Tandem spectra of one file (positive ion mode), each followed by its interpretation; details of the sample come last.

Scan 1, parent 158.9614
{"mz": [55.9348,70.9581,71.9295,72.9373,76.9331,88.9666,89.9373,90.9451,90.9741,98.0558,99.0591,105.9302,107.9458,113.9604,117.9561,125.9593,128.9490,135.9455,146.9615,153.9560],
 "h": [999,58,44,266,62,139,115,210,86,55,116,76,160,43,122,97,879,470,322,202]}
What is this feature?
Reads as inorganic or metal-containing ion. RT = 7.5 min

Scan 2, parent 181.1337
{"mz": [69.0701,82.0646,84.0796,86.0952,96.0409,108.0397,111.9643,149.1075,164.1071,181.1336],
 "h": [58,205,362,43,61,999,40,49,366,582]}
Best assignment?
Tentative composition C10H17N2O+. The call may need more than this one scan. RT = 7.5 min

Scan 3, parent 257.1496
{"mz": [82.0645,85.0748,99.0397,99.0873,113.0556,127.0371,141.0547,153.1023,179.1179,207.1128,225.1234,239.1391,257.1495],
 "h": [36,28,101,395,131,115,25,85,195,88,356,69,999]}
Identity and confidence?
The ion is C12H21N2O4+. Another ion of the same compound would help confirm this. RT = 7.6 min

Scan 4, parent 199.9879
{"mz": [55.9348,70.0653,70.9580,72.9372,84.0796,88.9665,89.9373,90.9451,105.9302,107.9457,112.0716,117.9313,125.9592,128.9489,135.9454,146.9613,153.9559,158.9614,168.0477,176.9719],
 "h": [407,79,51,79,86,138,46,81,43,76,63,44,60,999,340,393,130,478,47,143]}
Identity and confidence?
Reads as inorganic or metal-containing ion. RT = 7.6 min

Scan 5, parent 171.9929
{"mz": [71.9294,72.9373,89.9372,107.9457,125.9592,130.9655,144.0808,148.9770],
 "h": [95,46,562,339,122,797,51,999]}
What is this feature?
Reads as inorganic or metal-containing ion. RT = 7.6 min

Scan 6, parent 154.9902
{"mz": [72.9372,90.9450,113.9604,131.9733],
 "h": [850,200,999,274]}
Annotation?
Reads as inorganic or metal-containing ion. RT = 7.6 min

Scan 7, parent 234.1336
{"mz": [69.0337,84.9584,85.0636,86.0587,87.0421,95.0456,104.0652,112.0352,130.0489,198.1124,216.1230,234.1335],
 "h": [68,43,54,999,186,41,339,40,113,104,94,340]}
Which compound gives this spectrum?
Tentatively Hopantenic acid, CC(C)(CO)C(O)C(=O)NCCCC(=O)O or a related isomer (C10H19NO5, [M+H]+). A better scan would help confirm this. RT = 7.7 min.
Fragment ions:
  69.0337 C4H5O+
  85.0636 C5H9O+
  86.0587 C4H8NO+
  130.0489 C5H8NO3+
  198.1124 C10H16NO3+ loss of 2 H2O
  216.1230 C10H18NO4+ loss of H2O
  234.1335 C10H20NO5+ precursor
Possible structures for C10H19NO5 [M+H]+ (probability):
  Hopantenic acid, CC(C)(CO)C(O)C(=O)NCCCC(=O)O (0.32)
  CC(CNC(=O)C(O)C(C)(C)CO)C(=O)O (0.26)
  CC(CC(=O)O)NC(=O)C(O)C(C)(C)CO (0.03)
  none of these (0.39)

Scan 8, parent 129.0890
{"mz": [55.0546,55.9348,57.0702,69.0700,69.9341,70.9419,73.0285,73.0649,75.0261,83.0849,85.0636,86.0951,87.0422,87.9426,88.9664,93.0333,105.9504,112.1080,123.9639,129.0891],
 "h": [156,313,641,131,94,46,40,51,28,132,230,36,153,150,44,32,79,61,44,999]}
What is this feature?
Losses from the precursor: C3H6 to 87.0422. By mass alone: 83.0849 C6H11+, 73.0649 C4H9O+. RT = 7.7 min

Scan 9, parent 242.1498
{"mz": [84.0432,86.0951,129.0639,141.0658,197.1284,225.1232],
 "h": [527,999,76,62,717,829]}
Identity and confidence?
Tentatively CC(C)CC1NC(=O)C(CCC(N)=O)NC1=O or a related isomer (C11H19N3O3, [M+H]+). Class: Carboxylic acids and derivatives. RT = 7.8 min.
Fragment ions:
  84.0432 C4H6NO+
  86.0951 C5H12N+
  141.0658 C6H9N2O2+
  197.1284 C10H17N2O2+ loss of CH3NO
  225.1232 C11H17N2O3+ loss of NH3
Possible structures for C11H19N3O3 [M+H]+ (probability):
  CC(C)CC1NC(=O)C(CCC(N)=O)NC1=O (0.64)
  3-(5-butan-2-yl-3,6-dioxopiperazin-2-yl)propanamide, CCC(C)C1NC(=O)C(CCC(N)=O)NC1=O (in silico) (0.03)
  none of these (0.33)

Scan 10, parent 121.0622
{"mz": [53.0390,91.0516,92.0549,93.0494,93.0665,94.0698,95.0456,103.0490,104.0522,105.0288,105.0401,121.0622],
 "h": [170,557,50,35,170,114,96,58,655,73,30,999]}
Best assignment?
Tentative composition C6H10NaO+. Another ion of the same compound would help confirm this. RT = 8.0 min.
Fragment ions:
  53.0390 C4H5+ loss of C2H5NaO
  95.0456 C4H8NaO+ loss of C2H2
  121.0622 C6H10NaO+ precursor

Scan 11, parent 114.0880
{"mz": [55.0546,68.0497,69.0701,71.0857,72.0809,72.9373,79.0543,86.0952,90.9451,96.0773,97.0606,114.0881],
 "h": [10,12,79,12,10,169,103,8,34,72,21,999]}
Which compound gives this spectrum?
Losses from the precursor: NH3 to 97.0606, H2O to 96.0773. RT = 8.0 min

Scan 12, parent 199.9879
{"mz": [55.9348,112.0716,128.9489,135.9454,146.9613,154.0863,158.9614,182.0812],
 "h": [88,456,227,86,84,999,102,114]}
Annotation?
Reads as inorganic or metal-containing ion. A better scan would help confirm this. RT = 8.1 min

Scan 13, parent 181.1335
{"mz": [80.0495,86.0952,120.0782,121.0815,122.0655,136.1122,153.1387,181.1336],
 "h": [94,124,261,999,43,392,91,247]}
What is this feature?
The ion is C10H17N2O+. A better scan would help confirm this. Much of the strong signal is not assigned to this ion. RT = 8.1 min

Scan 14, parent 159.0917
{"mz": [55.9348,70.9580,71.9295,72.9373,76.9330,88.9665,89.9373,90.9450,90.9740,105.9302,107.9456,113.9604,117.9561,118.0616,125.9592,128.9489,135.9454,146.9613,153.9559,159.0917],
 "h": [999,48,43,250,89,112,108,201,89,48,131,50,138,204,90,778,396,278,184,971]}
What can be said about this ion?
Tentative composition C10H11N2+. Another ion of the same compound would help confirm this. Much of the strong signal is not assigned to this ion. RT = 8.1 min

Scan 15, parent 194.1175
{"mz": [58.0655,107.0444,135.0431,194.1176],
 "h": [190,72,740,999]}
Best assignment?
Tentatively (4-carboxyphenyl)methyl-trimethylazanium, C[N+](C)(C)Cc1ccc(C(=O)O)cc1 (C11H16NO2, [M]+). RT = 8.2 min.
Fragment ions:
  58.0655 C3H8N+
  135.0431 C8H7O2+ loss of C3H9N
  194.1176 C11H16NO2+ precursor
Possible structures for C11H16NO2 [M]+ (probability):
  (4-carboxyphenyl)methyl-trimethylazanium, C[N+](C)(C)Cc1ccc(C(=O)O)cc1 (0.57)
  (3-carboxyphenyl)methyl-trimethylazanium, C[N+](C)(C)Cc1cccc(C(=O)O)c1 (0.06)
  none of these (0.37)

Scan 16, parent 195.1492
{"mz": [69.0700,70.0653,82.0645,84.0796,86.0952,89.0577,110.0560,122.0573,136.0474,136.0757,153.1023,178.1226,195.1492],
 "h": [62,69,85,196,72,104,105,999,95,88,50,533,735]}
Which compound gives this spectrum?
Tentative composition C11H19N2O+. RT = 8.2 min

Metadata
Species: Caenorhabditis elegans
MS platform: Q Exactive HF
Study design: Comparative metabolomics of C. elegans mutants lacking lysosome-related organelles (glo-1) or carboxylesterases (cest genes) against wild type, to find which modular ascarosides and glucosides depend on them. Worm body (endo) and spent medium (exo) extracts were analysed.
Genotype: cest-33 mutant
Method: positive ion mode
Material: worm body (endo-metabolome)
Title: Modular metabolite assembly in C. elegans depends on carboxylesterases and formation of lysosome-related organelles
